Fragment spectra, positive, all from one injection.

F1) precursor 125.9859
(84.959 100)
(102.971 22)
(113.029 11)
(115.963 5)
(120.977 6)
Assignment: Reads as calcium adduct ion (CaC3H4NO2+). (p = 0.65). Elutes at 3.6 min.

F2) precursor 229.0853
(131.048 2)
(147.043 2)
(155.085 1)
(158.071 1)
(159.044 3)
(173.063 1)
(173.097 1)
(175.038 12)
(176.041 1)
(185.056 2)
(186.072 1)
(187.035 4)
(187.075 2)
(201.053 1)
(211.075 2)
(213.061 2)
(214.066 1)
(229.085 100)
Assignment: Neutral losses: H2O to 211.075, C2H4 to 201.053, C2H2O to 187.075. C14H13O3+; most likely C14H12O3 as [M+H]+. No structure assigned. This scan alone may not settle the call. (p = 0.80). Elutes at 3.7 min.
Possible structures for C14H12O3 [M+H]+ (probability): Seselin, CC1(C)C=Cc2c(ccc3ccc(=O)oc23)O1 8% | angenomalin, C=C(C)C1Cc2c(ccc3ccc(=O)oc23)O1 7% | none of these 85%

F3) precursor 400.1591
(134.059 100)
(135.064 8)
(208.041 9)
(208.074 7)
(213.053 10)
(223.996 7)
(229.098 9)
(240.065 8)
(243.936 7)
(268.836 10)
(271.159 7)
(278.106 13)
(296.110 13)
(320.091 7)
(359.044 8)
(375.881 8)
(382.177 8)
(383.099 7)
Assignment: Ion formula probably C18H26NO9+. This scan alone may not settle the call. (p = 0.79). Elutes at 3.7 min.

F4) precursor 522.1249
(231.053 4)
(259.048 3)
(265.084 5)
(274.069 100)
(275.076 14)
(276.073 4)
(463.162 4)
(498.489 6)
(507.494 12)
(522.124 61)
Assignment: Tentative formulas, best first: C15H30N3O13P2+ 0.54; C18H29NNaO13S+ 0.28. Under C15H30N3O13P2+: fragment formulas: 275.076 C11H15O8+, 274.069 C7H17NO8P+. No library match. Elutes at 3.7 min.

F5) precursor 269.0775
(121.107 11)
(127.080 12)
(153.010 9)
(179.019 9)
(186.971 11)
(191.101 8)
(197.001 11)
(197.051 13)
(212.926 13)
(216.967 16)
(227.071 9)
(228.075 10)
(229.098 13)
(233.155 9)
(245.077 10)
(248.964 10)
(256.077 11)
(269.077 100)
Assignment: Ion formula probably C14H14NaO4+. This scan alone may not settle the call. Elutes at 3.8 min.

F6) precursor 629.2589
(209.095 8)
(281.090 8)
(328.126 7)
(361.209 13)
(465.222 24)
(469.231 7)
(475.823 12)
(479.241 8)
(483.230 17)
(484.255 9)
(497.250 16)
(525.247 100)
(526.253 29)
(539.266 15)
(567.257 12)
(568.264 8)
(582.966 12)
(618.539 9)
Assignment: Ion formula probably C31H42NaO12+. This scan alone may not settle the call. (p = 0.72). Elutes at 3.8 min.

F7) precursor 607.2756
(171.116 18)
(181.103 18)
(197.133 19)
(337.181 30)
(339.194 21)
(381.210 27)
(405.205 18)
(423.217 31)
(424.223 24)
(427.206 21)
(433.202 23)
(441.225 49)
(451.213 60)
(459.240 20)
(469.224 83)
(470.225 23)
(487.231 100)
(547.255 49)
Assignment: Neutral losses: C2H4O2 to 547.255. Ion formula probably C31H43O12+. This scan alone may not settle the call. Elutes at 3.8 min.

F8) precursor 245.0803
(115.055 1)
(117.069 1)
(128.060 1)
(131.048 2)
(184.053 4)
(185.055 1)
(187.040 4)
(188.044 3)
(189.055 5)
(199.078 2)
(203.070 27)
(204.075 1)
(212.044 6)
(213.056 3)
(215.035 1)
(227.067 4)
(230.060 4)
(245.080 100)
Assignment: Neutral losses: C2H2O to 203.070. Ion formula C14H13O4+; adduct and structure open. This scan alone may not settle the call. (p = 0.96). Elutes at 3.9 min.
Possible structures for C14H12O4 [M+H]+ (probability): Suberenone, COc1cc2oc(=O)ccc2cc1C=CC(C)=O 34% | 7-methoxy-8-[(E)-3-oxobut-1-enyl]chromen-2-one, COc1ccc2ccc(=O)oc2c1C=CC(C)=O 18% | 2-[(E)-3-oxobut-1-enyl]-4H-chromene-5-carboxylic acid, CC(=O)C=CC1=CCc2c(cccc2C(=O)O)O1 3% | none of these 45%

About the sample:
Source: Citrus sinensis
Instrument: maXis 4G
Preparation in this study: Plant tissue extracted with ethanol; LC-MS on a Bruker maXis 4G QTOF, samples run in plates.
Run details: hlb disease rating: 1.5; health: Survivor; material: Leaf; strain: Parson Brown; genotype: rootstock: Sour Orange
Project: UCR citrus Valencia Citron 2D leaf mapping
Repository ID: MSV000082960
